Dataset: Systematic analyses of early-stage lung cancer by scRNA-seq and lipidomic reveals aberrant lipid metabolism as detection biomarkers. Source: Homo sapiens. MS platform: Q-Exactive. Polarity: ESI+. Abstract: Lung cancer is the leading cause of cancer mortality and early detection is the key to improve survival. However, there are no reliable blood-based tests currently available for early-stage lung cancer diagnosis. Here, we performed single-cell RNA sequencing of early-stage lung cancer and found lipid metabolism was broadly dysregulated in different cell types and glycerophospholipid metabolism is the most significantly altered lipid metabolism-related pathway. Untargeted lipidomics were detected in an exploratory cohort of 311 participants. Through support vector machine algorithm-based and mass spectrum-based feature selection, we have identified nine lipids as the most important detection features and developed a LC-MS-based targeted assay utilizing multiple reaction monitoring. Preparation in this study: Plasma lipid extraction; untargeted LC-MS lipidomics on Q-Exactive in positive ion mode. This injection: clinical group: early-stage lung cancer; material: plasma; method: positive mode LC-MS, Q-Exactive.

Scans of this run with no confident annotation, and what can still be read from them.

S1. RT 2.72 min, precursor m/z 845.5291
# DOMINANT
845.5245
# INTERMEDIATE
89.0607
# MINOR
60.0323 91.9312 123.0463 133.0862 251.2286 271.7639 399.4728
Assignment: Tentative composition C42H78NaO15+. Another ion of the same compound would help confirm this.

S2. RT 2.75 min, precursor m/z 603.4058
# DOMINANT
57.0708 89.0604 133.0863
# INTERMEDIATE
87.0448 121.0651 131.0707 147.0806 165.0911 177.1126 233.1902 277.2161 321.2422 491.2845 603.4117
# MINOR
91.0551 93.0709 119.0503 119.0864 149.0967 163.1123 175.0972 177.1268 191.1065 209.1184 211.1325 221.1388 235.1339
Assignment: Tentatively Igepal CA, CC(C)(C)CC(C)(C)c1ccc(OCCOCCOCCOCCOCCOCCOCCOCCOCCO)cc1 (C32H58O10, [M+H]+). Likely class: Benzene and substituted derivatives.
Possible structures for C32H58O10 [M+H]+ (probability): Igepal CA, CC(C)(C)CC(C)(C)c1ccc(OCCOCCOCCOCCOCCOCCOCCOCCOCCO)cc1 (0.58); something else (0.42)
Fragment ions: 57.0708 = C4H9+; 87.0448 = C4H7O2+; 89.0604 = C4H9O2+; 121.0651 = C8H9O+; 131.0707 = C6H11O3+; 133.0863 = C6H13O3+; 147.0806 = C10H11O+; 149.0967 = C10H13O+; 165.0911 = C10H13O2+; 177.1126 = C8H17O4+; 209.1184 = C12H17O3+; 211.1325 = C12H19O3+; 221.1388 = C10H21O5+; 233.1902 = C16H25O+; 277.2161 = C18H29O2+; 321.2422 = C20H33O3+; 491.2845 = C24H43O10+; 603.4117 = C32H59O10+ (precursor)

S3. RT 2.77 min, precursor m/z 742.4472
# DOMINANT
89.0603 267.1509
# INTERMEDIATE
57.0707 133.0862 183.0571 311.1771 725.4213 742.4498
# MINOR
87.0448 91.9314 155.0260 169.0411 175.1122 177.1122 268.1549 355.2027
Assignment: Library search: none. Formula candidates: C37H64N3O12+ 0.33; C35H69NO13P+ 0.10. Losses from the precursor: NH3 to 725.4213. Low-mass fragments fit 89.0603 C4H9O2+, 87.0448 C4H7O2+, 57.0707 C4H9+.
